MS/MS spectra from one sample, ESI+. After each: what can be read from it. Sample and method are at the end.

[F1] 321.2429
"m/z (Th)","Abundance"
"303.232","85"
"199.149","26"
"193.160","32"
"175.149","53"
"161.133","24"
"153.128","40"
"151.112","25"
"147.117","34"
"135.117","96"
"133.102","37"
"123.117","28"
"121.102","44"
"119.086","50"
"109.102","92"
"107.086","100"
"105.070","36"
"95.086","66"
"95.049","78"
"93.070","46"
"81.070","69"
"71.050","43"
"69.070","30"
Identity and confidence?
Ion C20H33O3+, likely [M+H]+ of C20H32O3; structure open. tR 4.7 min.
Annotated peaks: 303.232 C20H31O2+ (H2O lost) | 193.160 C13H21O+ (C7H12O2 lost) | 175.149 C13H19+ (C7H14O3 lost) | 161.133 C12H17+ (C8H16O3 lost) | 153.128 C10H17O+ (C10H16O2 lost) | 151.112 C10H15O+ (C10H18O2 lost) | 147.117 C11H15+ (C9H18O3 lost) | 135.117 C10H15+ (C10H18O3 lost) | 133.102 C10H13+ (C10H20O3 lost) | 123.117 C9H15+ (C11H18O3 lost) | 121.102 C9H13+ | 119.086 C9H11+ | 109.102 C8H13+ | 107.086 C8H11+ | 105.070 C8H9+ | 95.086 C7H11+ | 95.049 C6H7O+ | 93.070 C7H9+ | 81.070 C6H9+ | 71.050 C4H7O+ | 69.070 C5H9+

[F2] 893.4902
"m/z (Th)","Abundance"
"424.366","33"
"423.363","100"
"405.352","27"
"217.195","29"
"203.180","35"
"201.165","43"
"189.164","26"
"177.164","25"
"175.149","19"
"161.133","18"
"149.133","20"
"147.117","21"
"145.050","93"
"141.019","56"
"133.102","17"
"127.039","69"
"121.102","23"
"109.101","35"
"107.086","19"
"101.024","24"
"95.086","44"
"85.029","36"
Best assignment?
Tentative composition C47H73O16+. tR 4.7 min.
Annotated peaks: 423.363 C30H47O+ | 405.352 C30H45+ | 217.195 C16H25+ | 203.180 C15H23+ | 201.165 C15H21+ | 189.164 C14H21+ | 177.164 C13H21+ | 175.149 C13H19+ | 161.133 C12H17+ | 149.133 C11H17+ | 147.117 C11H15+ | 145.050 C6H9O4+ | 141.019 C6H5O4+ | 133.102 C10H13+ | 127.039 C6H7O3+ | 121.102 C9H13+ | 109.101 C8H13+ | 107.086 C8H11+ | 101.024 C4H5O3+ | 95.086 C7H11+ | 85.029 C4H5O2+

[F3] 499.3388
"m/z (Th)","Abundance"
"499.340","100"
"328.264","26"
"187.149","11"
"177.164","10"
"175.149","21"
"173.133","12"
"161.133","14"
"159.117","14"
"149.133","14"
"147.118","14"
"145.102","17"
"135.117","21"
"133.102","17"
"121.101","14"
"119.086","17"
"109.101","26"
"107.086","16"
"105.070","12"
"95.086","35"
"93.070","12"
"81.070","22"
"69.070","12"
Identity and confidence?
Ranked ion formulas (unconfirmed): C26H47N2O7+ (score 0.65, explains 94%). Under C26H47N2O7+: main product ions: 187.149 C14H19+, 177.164 C13H21+, 175.149 C13H19+, 173.133 C13H17+, 161.133 C12H17+, 159.117 C12H15+, 149.133 C11H17+, 147.118 C11H15+, 145.102 C11H13+, 135.117 C10H15+, 133.102 C10H13+, 121.101 C9H13+, 119.086 C9H11+, 109.101 C8H13+, 107.086 C8H11+, 105.070 C8H9+, 95.086 C7H11+, 93.070 C7H9+, 81.070 C6H9+, 69.070 C5H9+. tR 4.8 min.

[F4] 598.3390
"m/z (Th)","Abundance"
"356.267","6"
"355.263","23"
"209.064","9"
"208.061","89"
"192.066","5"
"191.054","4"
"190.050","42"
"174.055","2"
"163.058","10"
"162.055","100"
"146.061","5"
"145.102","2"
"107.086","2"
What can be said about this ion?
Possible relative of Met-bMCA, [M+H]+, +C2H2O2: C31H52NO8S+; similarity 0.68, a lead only. tR 4.8 min.

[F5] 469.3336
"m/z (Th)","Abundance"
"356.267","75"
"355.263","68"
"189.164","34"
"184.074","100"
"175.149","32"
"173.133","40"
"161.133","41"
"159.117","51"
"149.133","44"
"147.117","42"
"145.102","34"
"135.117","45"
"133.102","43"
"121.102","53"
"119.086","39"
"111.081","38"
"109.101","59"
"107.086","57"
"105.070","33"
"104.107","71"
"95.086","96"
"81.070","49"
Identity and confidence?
Low-mass fragments fit 173.133 C13H17+, 161.133 C12H17+, 159.117 C12H15+, 149.133 C11H17+, 147.117 C11H15+, 145.102 C11H13+, 135.117 C10H15+, 133.102 C10H13+, 121.102 C9H13+, 119.086 C9H11+, 111.081 C7H11O+, 109.101 C8H13+, 107.086 C8H11+, 105.070 C8H9+, 104.107 C5H14NO+, 95.086 C7H11+, 81.070 C6H9+. tR 4.9 min.

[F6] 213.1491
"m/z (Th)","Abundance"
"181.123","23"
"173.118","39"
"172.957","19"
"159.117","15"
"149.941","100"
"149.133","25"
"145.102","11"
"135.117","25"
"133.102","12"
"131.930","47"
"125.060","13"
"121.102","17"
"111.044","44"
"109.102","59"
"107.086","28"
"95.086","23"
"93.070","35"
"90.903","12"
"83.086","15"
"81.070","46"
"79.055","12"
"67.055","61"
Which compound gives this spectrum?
Ion formula C12H21O3+; adduct and structure open. tR 4.9 min.
Annotated peaks: 181.123 C11H17O2+ (CH4O lost) | 173.118 C9H17O3+ (C3H4 lost) | 159.117 C12H15+ (3 H2O lost) | 149.133 C11H17+ (CH2O2 + H2O lost) | 145.102 C11H13+ (CH8O3 lost) | 135.117 C10H15+ (C2H6O3 lost) | 133.102 C10H13+ (C2H8O3 lost) | 125.060 C7H9O2+ (C5H12O lost) | 121.102 C9H13+ (C3H8O3 lost) | 111.044 C6H7O2+ (C6H14O lost) | 109.102 C8H13+ (C4H8O3 lost) | 107.086 C8H11+ (C4H10O3 lost) | 95.086 C7H11+ (C5H10O3 lost) | 93.070 C7H9+ (C5H12O3 lost) | 83.086 C6H11+ (C6H10O3 lost) | 81.070 C6H9+ (C6H12O3 lost) | 79.055 C6H7+ (C6H14O3 lost) | 67.055 C5H7+ (C7H14O3 lost)

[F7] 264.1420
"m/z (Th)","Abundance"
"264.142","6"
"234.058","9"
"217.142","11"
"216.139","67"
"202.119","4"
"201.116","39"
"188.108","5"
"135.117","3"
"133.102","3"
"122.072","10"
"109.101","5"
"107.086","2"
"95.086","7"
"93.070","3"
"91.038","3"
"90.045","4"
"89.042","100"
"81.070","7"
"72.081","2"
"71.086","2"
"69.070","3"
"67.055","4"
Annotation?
Tentative composition C15H22NOS+. tR 5.0 min.
Annotated peaks: 264.142 precursor | 216.139 C14H18NO+ (CH4S lost) | 201.116 C13H15NO+• | 188.108 C12H14NO+ (C3H8S lost) | 109.101 C8H13+ (C7H9NOS lost) | 95.086 C7H11+ (C8H11NOS lost) | 89.042 C4H9S+ (C11H13NO lost) | 81.070 C6H9+ (C9H13NOS lost) | 67.055 C5H7+ (C10H15NOS lost)

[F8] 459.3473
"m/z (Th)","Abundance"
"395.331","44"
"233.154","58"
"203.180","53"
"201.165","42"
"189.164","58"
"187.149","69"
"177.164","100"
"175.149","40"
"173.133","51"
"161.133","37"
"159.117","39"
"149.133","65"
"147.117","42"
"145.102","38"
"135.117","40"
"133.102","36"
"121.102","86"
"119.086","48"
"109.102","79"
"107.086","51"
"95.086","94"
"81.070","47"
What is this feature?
Precursor loses CH2O2 + H2O to 395.331. Low-mass fragments fit 173.133 C13H17+, 161.133 C12H17+, 159.117 C12H15+, 149.133 C11H17+, 147.117 C11H15+, 145.102 C11H13+, 135.117 C10H15+, 133.102 C10H13+, 121.102 C9H13+, 119.086 C9H11+, 109.102 C8H13+, 107.086 C8H11+, 95.086 C7H11+, 81.070 C6H9+. tR 5.0 min.

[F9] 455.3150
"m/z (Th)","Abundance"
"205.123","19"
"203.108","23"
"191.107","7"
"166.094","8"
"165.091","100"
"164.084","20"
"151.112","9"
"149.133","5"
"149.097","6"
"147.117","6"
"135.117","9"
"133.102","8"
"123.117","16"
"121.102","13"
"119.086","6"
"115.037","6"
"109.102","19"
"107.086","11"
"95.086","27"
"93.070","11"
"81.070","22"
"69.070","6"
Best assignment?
Tentatively 13'-carboxy-alpha-tocotrienol, CC(=CCCC(C)=CCCC1(C)CCc2c(C)c(O)c(C)c(C)c2O1)CCC=C(C)C(=O)O or a related isomer (C29H42O4, [M+H]+). Class: Prenol lipids. tR 5.6 min.
Chance of each structure for C29H42O4 [M+H]+: 13'-carboxy-alpha-tocotrienol, CC(=CCCC(C)=CCCC1(C)CCc2c(C)c(O)c(C)c(C)c2O1)CCC=C(C)C(=O)O, p=36% | CC(=CCCC1(C)CCc2cc(O)c(C)c(C)c2O1)CCC=C(C)CC(C)C=C(C)C(=O)O, p=7% | something else, p=57%
Annotated peaks: 205.123 C13H17O2+ | 203.108 C13H15O2+ | 191.107 C12H15O2+ | 165.091 C10H13O2+ | 164.084 C10H12O2+• | 151.112 C10H15O+ | 149.133 C11H17+ | 149.097 C10H13O+ | 147.117 C11H15+ | 135.117 C10H15+ | 133.102 C10H13+ | 123.117 C9H15+ | 121.102 C9H13+ | 119.086 C9H11+ | 109.102 C8H13+ | 107.086 C8H11+ | 95.086 C7H11+ | 93.070 C7H9+ | 81.070 C6H9+ | 69.070 C5H9+

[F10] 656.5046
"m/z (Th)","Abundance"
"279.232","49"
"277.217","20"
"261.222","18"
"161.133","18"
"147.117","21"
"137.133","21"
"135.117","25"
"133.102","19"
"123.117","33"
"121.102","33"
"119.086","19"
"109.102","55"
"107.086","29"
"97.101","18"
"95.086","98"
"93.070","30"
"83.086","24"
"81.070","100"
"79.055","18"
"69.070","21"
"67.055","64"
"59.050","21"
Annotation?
Ranked ion formulas (unconfirmed): C44H66NO3+ (score 0.69, explains 100%). Under C44H66NO3+: fragments: 279.232 C18H31O2+, 277.217 C18H29O2+, 261.222 C18H29O+, 161.133 C12H17+, 147.117 C11H15+, 137.133 C10H17+, 135.117 C10H15+, 133.102 C10H13+, 123.117 C9H15+, 121.102 C9H13+, 119.086 C9H11+, 109.102 C8H13+, 107.086 C8H11+, 97.101 C7H13+, 95.086 C7H11+, 93.070 C7H9+, 83.086 C6H11+, 81.070 C6H9+, 79.055 C6H7+, 69.070 C5H9+, 67.055 C5H7+, 59.050 C3H7O+. tR 5.7 min.

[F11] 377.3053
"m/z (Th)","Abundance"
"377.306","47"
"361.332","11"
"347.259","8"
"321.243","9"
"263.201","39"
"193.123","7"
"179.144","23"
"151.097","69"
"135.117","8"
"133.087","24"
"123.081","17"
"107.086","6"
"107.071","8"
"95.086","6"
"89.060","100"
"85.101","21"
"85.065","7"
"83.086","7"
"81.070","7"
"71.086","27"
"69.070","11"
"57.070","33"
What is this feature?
Tentative composition C24H41O3+. tR 5.8 min.
Annotated peaks: 377.306 precursor | 347.259 C22H35O3+ (C2H6 lost) | 321.243 C20H33O3+ (C4H8 lost) | 263.201 C17H27O2+ (C7H14O lost) | 193.123 C12H17O2+ (C12H24O lost) | 179.144 C12H19O+ (C12H22O2 lost) | 135.117 C10H15+ | 123.081 C8H11O+ | 107.086 C8H11+ | 107.071 C4H11O3+ | 95.086 C7H11+ | 85.101 C6H13+ | 85.065 C5H9O+ | 83.086 C6H11+ | 81.070 C6H9+ | 71.086 C5H11+ | 69.070 C5H9+ | 57.070 C4H9+

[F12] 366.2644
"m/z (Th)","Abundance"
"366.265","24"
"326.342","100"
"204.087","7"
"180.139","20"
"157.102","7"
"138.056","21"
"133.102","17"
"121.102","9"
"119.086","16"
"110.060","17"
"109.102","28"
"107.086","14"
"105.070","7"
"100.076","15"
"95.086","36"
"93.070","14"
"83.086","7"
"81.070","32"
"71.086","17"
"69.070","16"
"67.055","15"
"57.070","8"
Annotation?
Ion formula C21H36NO4+; adduct and structure open. tR 5.9 min.
Annotated peaks: 366.265 precursor | 180.139 C11H18NO+ (C10H18O3 lost) | 157.102 C12H13+ | 138.056 C7H8NO2+ | 133.102 C10H13+ | 121.102 C9H13+ | 119.086 C9H11+ | 110.060 C6H8NO+ | 109.102 C8H13+ | 107.086 C8H11+ | 105.070 C8H9+ | 100.076 C5H10NO+ | 95.086 C7H11+ | 93.070 C7H9+ | 83.086 C6H11+ | 81.070 C6H9+ | 71.086 C5H11+ | 69.070 C5H9+ | 67.055 C5H7+ | 57.070 C4H9+

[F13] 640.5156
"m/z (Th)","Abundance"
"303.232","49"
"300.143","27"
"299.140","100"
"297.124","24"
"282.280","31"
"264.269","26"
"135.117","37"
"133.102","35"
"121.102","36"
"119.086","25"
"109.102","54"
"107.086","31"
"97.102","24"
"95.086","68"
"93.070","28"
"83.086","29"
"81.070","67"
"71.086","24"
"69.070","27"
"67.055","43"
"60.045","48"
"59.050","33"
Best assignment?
Low-mass fragments fit 135.117 C10H15+, 133.102 C10H13+, 121.102 C9H13+, 119.086 C9H11+, 109.102 C8H13+, 107.086 C8H11+, 97.102 C7H13+, 95.086 C7H11+, 93.070 C7H9+, 83.086 C6H11+, 81.070 C6H9+, 71.086 C5H11+, 69.070 C5H9+, 67.055 C5H7+, 60.045 C2H6NO+, 59.050 C3H7O+. tR 5.9 min.

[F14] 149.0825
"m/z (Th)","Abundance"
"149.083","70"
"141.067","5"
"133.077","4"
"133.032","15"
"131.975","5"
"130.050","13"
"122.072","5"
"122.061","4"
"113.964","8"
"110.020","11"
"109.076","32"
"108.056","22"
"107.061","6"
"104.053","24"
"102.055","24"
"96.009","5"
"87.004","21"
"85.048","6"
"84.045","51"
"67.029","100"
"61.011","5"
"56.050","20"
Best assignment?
Ion formula C7H9N4+; adduct and structure open. A better scan would help confirm this. tR 6.2 min.
Annotated peaks: 149.083 precursor | 122.072 C6H8N3+ (HCN lost) | 109.076 C6H9N2+ (CN2 lost) | 108.056 C5H6N3+ (C2H3N lost) | 107.061 C6H7N2+ (CH2N2 lost) | 67.029 C3H3N2+ (C4H6N2 lost) | 56.050 C3H6N+ (C4H3N3 lost)

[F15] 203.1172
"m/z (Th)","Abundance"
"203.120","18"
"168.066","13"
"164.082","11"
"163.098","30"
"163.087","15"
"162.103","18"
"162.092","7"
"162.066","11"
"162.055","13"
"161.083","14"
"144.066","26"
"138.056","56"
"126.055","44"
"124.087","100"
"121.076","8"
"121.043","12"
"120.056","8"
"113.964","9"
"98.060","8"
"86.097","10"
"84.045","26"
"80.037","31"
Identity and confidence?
Low-mass fragments fit 163.098 C8H11N4+, 162.103 C9H12N3+, 161.083 C8H9N4+, 144.066 C6H10NO3+, 121.076 C7H9N2+, 98.060 C5H8NO+, 86.097 C5H12N+, 84.045 C4H6NO+. tR 6.4 min.

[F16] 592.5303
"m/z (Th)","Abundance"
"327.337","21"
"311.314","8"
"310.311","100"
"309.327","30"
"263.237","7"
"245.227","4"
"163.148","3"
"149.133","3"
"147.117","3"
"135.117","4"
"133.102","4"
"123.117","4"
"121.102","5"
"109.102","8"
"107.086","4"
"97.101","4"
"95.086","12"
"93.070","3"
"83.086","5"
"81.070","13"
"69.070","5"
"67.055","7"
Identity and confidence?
Low-mass fragments fit 109.102 C8H13+, 95.086 C7H11+, 83.086 C6H11+, 81.070 C6H9+, 67.055 C5H7+. tR 6.5 min.

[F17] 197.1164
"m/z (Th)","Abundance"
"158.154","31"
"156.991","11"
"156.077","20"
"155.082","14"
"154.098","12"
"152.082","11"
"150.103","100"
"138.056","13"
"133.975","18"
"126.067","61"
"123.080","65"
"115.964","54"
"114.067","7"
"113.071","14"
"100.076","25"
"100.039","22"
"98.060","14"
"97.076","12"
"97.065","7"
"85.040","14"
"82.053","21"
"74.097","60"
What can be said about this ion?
Low-mass fragments fit 156.077 C6H10N3O2+, 155.082 C7H11N2O2+, 154.098 C7H12N3O+, 152.082 C7H10N3O+, 150.103 C8H12N3+, 138.056 C7H8NO2+, 126.067 C5H8N3O+, 114.067 C4H8N3O+, 97.065 C6H9O+, 74.097 C4H12N+. tR 6.9 min.

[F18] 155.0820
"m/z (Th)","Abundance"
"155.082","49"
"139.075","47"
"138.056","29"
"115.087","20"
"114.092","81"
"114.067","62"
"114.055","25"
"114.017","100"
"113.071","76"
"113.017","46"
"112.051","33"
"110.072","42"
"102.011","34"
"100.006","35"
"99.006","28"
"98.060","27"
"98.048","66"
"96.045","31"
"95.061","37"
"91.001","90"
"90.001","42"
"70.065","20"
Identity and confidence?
Ion C7H11N2O2+, likely [M+H]+ of C7H10N2O2; structure open. tR 6.9 min.

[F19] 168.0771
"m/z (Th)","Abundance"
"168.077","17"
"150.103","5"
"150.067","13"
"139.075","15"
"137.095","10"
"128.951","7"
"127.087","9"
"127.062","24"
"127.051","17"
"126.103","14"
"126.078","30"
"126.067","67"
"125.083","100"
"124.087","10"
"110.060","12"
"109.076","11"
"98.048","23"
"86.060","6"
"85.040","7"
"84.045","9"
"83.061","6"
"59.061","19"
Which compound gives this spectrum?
Ion C7H10N3O2+, likely [M+H]+ of C7H9N3O2; structure open. tR 7.5 min.
Annotated peaks: 168.077 precursor | 150.067 C7H8N3O+ (H2O lost) | 139.075 C6H9N3O+• | 127.051 C5H7N2O2+ (C2H3N lost) | 126.067 C5H8N3O+ (C2H2O lost) | 124.087 C6H10N3+ (CO2 lost) | 110.060 C6H8NO+ (CH2N2O lost) | 109.076 C6H9N2+ (CHNO2 lost) | 86.060 C4H8NO+ (C3H2N2O lost) | 85.040 C3H5N2O+ (C4H5NO lost) | 84.045 C4H6NO+ (C3H4N2O lost) | 83.061 C4H7N2+ (C3H3NO2 lost) | 59.061 C2H7N2+ (C5H3NO2 lost)

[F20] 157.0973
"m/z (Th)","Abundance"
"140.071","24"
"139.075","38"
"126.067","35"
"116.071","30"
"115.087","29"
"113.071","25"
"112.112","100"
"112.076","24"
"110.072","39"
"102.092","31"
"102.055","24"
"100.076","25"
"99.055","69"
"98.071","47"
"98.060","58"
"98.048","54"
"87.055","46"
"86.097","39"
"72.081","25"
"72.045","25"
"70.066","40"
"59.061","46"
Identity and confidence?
Ion C7H13N2O2+, likely [M+H]+ of C7H12N2O2; structure open. tR 7.5 min.
Annotated peaks: 140.071 C7H10NO2+ (NH3 lost) | 116.071 C5H10NO2+ (C2H3N lost) | 115.087 C5H11N2O+ (C2H2O lost) | 113.071 C5H9N2O+ (C2H4O lost) | 112.076 C6H10NO+ (CH3NO lost) | 102.092 C5H12NO+ (C2HNO lost) | 102.055 C4H8NO2+ (C3H5N lost) | 100.076 C5H10NO+ (C2H3NO lost) | 99.055 C4H7N2O+ (C3H6O lost) | 98.060 C5H8NO+ (C2H5NO lost) | 87.055 C3H7N2O+ (C4H6O lost) | 86.097 C5H12N+ (C2HNO2 lost) | 72.081 C4H10N+ (C3H3NO2 lost) | 72.045 C3H6NO+ (C4H7NO lost) | 70.066 C4H8N+ (C3H5NO2 lost) | 59.061 C2H7N2+ (C5H6O2 lost)

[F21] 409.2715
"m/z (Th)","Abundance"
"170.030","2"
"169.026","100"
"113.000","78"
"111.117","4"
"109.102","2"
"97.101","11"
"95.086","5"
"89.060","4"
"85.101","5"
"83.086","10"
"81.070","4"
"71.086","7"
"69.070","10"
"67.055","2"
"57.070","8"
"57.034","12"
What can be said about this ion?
Ion C20H42O6P+, likely [M+H]+ of C20H41O6P; structure open. tR 7.6 min.
Chance of each structure for C20H41O6P [M+H]+: CCCCCCCCCCCCCCCC1OCC(COP(=O)(O)OC)O1 (in silico), p=19% | something else, p=81%
Annotated peaks: 169.026 C4H10O5P+ | 113.000 CH6O4P+ | 111.117 C8H15+ | 97.101 C7H13+ | 95.086 C7H11+ | 85.101 C6H13+ | 83.086 C6H11+ | 81.070 C6H9+ | 71.086 C5H11+ | 69.070 C5H9+ | 57.070 C4H9+ | 57.034 C3H5O+

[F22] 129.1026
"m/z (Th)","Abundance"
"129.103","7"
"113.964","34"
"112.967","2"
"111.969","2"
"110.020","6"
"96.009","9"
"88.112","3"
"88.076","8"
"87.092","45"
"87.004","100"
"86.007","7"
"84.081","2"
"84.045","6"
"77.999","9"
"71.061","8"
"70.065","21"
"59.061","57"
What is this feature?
Ion C6H13N2O+, likely [M+H]+ of C6H12N2O; structure open. Much of the strong signal is not assigned to this ion. tR 7.7 min.

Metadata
Organism or sample type: Mus musculus
Acquired on: Q Exactive
Sample metadata: material: feces
Project: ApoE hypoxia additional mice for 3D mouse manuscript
